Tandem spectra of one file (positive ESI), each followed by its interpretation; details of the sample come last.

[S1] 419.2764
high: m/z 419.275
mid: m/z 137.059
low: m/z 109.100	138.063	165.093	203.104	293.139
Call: Tentative composition C23H40NaO5+. A better scan would help confirm this. Estimated probability 0.72. Eluted at 425 s.
Peak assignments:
- 419.275: C23H40NaO5+ precursor
- 203.104: C11H16NaO2+
- 137.059: C8H9O2+
- 109.100: C8H13+

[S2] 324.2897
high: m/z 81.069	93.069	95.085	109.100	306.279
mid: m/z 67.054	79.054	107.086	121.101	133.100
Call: Likely formula C20H37NO2 ([M+H]+, ion C20H38NO2+). Estimated probability 0.98. Eluted at 426 s.
Peak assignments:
- 306.279: C20H36NO+ loss of H2O
- 133.100: C10H13+ loss of C10H25NO2
- 121.101: C9H13+
- 109.100: C8H13+
- 107.086: C8H11+
- 95.085: C7H11+
- 93.069: C7H9+
- 81.069: C6H9+
- 79.054: C6H7+
- 67.054: C5H7+

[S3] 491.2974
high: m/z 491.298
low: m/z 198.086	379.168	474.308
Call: Tentative composition C26H44NaO7+. A better scan would help confirm this. Eluted at 435 s.

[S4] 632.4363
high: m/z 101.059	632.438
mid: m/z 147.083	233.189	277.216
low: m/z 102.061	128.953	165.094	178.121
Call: Tentatively CCCCCCCCc1ccc(OCCOCCOCCOCCOCCOCCOCCOCCC(=O)OCC)cc1 or a related isomer (C33H58O10, [M+NH4]+). Estimated probability 0.51. Eluted at 444 s.
Structure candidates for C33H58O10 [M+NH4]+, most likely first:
- CCC(=O)OCCOCCOCCOCCOCCOCCOCCOCCOc1ccc(C(C)(C)CC(C)(C)C)cc1 (in silico): 0.08
- CCCCCCCCc1ccc(OCCOCCOCCOCCOCCOCCOCCOCCC(=O)OCC)cc1: 0.03
- other: 0.89
Peak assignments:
- 632.438: C33H62NO10+ precursor
- 277.216: C18H29O2+
- 233.189: C16H25O+
- 101.059: C5H9O2+

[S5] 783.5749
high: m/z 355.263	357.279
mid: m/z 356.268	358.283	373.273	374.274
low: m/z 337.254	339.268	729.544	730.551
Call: Tentative composition C48H79O8+. Eluted at 447 s.

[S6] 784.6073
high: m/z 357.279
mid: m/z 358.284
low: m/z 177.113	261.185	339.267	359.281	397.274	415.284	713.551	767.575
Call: The ion is C48H82NO7+. Eluted at 528 s.

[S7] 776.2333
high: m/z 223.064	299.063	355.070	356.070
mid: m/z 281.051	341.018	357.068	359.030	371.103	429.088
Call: No confident formula. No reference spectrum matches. Eluted at 584 s.

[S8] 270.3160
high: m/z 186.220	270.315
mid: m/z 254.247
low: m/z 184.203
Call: The ion is C18H40N+. A better scan would help confirm this. Eluted at 609 s.

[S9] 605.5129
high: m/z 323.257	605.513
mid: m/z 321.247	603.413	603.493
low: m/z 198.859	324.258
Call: Tentative composition C36H70NaO5+. Eluted at 613 s.

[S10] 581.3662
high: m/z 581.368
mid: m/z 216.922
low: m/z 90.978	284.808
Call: The ion is C30H54NaO9+. This ion alone may not settle the call. Eluted at 628 s.

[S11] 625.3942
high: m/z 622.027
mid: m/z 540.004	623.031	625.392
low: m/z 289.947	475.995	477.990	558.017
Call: Tentative composition C34H57O10+. This spectrum alone may not be enough to confirm it. Much of the strong signal is not assigned to this ion. Eluted at 646 s.

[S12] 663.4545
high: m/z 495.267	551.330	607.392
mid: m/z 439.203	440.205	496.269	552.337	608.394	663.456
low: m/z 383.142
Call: The ion is C42H64O4P+. Eluted at 654 s.

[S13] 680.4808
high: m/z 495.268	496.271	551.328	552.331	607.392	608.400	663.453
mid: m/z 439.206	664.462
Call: Tentative composition C42H67NO4P+. Eluted at 656 s.

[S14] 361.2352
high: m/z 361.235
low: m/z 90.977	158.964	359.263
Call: Tentative composition C20H34NaO4+. Eluted at 667 s.

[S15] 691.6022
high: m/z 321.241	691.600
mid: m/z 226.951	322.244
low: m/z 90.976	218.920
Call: Tentative composition C45H80NaO3+. A better scan would help confirm this. Estimated probability 0.72. Eluted at 693 s.
Peak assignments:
- 691.600: C45H80NaO3+ precursor
- 321.241: C20H33O3+

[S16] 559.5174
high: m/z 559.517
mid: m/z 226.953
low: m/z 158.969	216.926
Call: Reads as inorganic or metal-containing ion. Estimated probability 0.80. Eluted at 711 s.

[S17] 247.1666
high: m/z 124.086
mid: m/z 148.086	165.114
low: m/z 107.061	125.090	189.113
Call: Tentative composition C12H19N6+. Estimated probability 0.74. Eluted at 728 s.
Peak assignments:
- 165.114: C8H13N4+ loss of C4H6N2
- 148.086: C8H10N3+ loss of C4H9N3
- 124.086: C6H10N3+ loss of C6H9N3
- 107.061: C6H7N2+ loss of C6H12N4

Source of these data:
Organism or sample type: Homo sapiens
MS platform: maXis
Preparation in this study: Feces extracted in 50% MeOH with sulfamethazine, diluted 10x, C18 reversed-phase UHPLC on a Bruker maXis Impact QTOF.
Run details: clinical group: HIV infection with opioid and methamphetamine addiction; material: feces; treatment: with buffer; extract: 50% methanol; method: C18 RP-UHPLC, Bruker maXis Impact
Study: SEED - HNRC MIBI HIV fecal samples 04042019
